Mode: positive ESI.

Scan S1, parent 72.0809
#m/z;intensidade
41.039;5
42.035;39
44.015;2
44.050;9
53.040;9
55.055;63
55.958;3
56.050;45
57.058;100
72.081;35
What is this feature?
C4H10N+; most likely C4H9N as [M+H]+. No structure assigned.
Peak formulas, by exact mass: 41.039 C3H5+; 42.035 C2H4N+; 44.050 C2H6N+; 55.055 C4H7+; 56.050 C3H6N+; 72.081 C4H10N+ precursor

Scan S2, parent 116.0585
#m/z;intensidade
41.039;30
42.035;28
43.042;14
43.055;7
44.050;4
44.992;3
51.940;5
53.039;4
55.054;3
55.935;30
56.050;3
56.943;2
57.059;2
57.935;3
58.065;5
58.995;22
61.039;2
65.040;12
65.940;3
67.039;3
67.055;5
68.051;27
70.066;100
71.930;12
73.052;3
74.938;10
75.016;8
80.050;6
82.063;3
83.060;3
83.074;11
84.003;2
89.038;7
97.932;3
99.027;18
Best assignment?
Small ions: 70.066 C4H8N+, 41.039 C3H5+. Often a marker: 70.066 (proline immonium); isomers are possible.

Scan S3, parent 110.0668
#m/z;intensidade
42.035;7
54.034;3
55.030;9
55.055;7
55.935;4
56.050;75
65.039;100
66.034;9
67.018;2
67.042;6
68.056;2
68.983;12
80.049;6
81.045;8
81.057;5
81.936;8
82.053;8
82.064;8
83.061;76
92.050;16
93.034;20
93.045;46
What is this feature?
Unknown.

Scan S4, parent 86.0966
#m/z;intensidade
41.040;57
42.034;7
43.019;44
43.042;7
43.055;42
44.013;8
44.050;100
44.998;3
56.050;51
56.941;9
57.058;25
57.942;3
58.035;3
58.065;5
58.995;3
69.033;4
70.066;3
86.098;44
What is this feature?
Tentative composition C5H12N+. The call may need more than this one scan.

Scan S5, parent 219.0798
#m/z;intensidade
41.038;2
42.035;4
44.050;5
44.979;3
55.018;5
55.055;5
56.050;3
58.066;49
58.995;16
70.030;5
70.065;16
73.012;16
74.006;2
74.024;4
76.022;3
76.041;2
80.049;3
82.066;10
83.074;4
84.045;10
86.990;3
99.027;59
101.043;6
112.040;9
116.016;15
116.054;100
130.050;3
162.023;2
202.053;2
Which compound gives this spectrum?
C8H15N2O3S+; most likely C8H14N2O3S as [M+H]+. No structure assigned. Likely class: Carboxylic acids and derivatives.
Peak formulas, by exact mass: 42.035 C2H4N+; 44.050 C2H6N+; 55.018 C3H3O+; 55.055 C4H7+; 58.066 C3H8N+; 58.995 C2H3S+; 70.065 C4H8N+; 73.012 C3H5S+; 82.066 C5H8N+; 84.045 C4H6NO+; 99.027 C5H7S+; 112.040 C5H6NO2+; 116.016 C4H6NOS+
Chance of each structure for C8H14N2O3S [M+H]+: CC1(C)NC(C(=O)NCC(=O)O)CS1 (in silico) 0.11; CCC1NC(C(=O)NCC(=O)O)CS1 (in silico) 0.06; C=CCSCC(N)C(=O)NCC(=O)O (in silico) 0.03; not listed 0.80

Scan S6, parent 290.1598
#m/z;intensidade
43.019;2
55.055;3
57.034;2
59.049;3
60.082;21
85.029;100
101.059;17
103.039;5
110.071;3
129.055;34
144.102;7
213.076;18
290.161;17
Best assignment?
A weak lead: CAR 6:1;O2, C13H23NO6, [M+H]+.
Peak formulas, by exact mass: 60.082 C3H10N+; 85.029 C4H5O2+; 101.059 C5H9O2+; 103.039 C4H7O3+; 129.055 C6H9O3+; 144.102 C7H14NO2+; 213.076 C10H13O5+; 290.161 C13H24NO6+ precursor

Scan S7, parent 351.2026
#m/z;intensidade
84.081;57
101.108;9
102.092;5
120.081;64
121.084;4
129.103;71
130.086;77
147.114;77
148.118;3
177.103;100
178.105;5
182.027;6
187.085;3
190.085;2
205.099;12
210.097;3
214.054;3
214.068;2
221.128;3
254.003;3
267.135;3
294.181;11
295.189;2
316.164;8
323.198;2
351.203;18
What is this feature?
The ion is C17H27N4O4+.
Peak formulas, by exact mass: 84.081 C5H10N+; 101.108 C5H13N2+; 102.092 C5H12NO+; 120.081 C8H10N+; 129.103 C6H13N2O+; 130.086 C6H12NO2+; 294.181 C15H24N3O3+; 316.164 C17H22N3O3+; 351.203 C17H27N4O4+ precursor

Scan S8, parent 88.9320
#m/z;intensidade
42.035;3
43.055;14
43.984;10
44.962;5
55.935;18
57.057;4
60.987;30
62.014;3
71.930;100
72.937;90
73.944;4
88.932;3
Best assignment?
Reads as inorganic or metal-containing ion.

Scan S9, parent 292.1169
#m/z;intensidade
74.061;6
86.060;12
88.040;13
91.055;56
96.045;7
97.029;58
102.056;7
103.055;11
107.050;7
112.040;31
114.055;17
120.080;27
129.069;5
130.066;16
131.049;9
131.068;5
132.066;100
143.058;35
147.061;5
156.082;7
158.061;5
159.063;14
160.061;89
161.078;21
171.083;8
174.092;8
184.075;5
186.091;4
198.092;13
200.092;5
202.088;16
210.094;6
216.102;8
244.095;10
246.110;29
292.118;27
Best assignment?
Losses from the precursor: CH2O2 to 246.110. Small ions: 132.066 C5H10NO3+, 129.069 C10H9+, 120.080 C8H10N+, 114.055 C5H8NO2+, 112.040 C5H6NO2+, 107.050 C7H7O+, 103.055 C8H7+, 97.029 C5H5O2+, 96.045 C5H6NO+, 91.055 C7H7+, 86.060 C4H8NO+. Often a marker: 120.080 (phenylalanine immonium), 91.055 (benzyl or tropylium); isomers are possible. Tentative formulas, best first: C15H18NO5+ (65% of fragment height).

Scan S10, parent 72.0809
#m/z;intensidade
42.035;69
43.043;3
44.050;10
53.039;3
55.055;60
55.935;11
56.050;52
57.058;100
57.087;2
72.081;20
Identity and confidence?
C4H10N+; most likely C4H9N as [M+H]+. No structure assigned.
Peak formulas, by exact mass: 42.035 C2H4N+; 44.050 C2H6N+; 55.055 C4H7+; 56.050 C3H6N+; 72.081 C4H10N+ precursor

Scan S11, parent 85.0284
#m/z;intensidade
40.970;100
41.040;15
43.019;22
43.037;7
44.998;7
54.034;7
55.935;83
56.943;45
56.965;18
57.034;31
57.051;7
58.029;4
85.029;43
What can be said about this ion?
Losses from the precursor: CO to 57.034, C2H2O to 43.019. Small ions: 57.034 C3H5O+, 43.019 C2H3O+.

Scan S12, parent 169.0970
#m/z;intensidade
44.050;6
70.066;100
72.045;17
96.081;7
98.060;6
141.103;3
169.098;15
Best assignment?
[M+H]+ of C8H12N2O2; best candidate, uncertain: Cyclo(-Ala-Pro), CC1N=C(O)C2CCCN2C1=O. Likely class: Carboxylic acids and derivatives.
Peak formulas, by exact mass: 44.050 C2H6N+; 70.066 C4H8N+; 72.045 C3H6NO+; 96.081 C6H10N+; 98.060 C5H8NO+; 169.098 C8H13N2O2+ precursor
Chance of each structure for C8H12N2O2 [M+H]+: Cyclo(-Ala-Pro), CC1N=C(O)C2CCCN2C1=O 0.67; not listed 0.33

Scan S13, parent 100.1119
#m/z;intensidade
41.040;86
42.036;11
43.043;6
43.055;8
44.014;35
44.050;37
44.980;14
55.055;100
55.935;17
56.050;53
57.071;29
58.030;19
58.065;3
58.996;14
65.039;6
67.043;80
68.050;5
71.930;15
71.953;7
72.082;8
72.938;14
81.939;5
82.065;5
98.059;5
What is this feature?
No confident match or formula.

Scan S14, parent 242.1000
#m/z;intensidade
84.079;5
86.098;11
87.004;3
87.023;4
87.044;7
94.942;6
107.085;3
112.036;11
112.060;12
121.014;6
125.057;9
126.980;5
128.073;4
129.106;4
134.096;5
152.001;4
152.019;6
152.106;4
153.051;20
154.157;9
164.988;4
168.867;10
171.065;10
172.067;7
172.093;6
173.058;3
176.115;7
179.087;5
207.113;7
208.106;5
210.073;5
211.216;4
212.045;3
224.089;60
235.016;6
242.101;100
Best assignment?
[M+Na]+ of C9H17NO5; best candidate, uncertain: pantothenic acid, CC(C)(CO)C(O)C(=O)NCCC(=O)O.
Peak formulas, by exact mass: 87.044 C4H7O2+; 107.085 C8H11+; 112.036 C3H7NNaO2+; 121.014 C3H5O5+; 125.057 C5H10NaO2+; 153.051 C6H10NaO3+; 171.065 C8H11O4+; 210.073 C8H13NNaO4+; 224.089 C9H15NNaO4+; 242.101 C9H17NNaO5+ precursor
Chance of each structure for C9H17NO5 [M+Na]+: pantothenic acid, CC(C)(CO)C(O)C(=O)NCCC(=O)O 0.58; not listed 0.42

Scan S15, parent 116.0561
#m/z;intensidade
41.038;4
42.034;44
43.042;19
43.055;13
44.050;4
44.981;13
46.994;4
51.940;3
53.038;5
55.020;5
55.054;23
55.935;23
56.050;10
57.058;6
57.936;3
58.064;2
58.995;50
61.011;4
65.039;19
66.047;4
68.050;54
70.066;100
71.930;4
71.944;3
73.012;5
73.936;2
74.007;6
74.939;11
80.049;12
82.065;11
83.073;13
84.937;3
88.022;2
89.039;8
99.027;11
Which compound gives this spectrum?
Unassigned.

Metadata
Source: Homo sapiens
Mass spectrometer: 6545 Q-TOF LC/MS
Study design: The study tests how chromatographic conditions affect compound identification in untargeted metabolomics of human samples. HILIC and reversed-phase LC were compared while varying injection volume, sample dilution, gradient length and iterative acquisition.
Dose: 30 uL injection
Project: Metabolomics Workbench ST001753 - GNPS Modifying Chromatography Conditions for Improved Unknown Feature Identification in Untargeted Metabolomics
Keywords: GNPS
Accession: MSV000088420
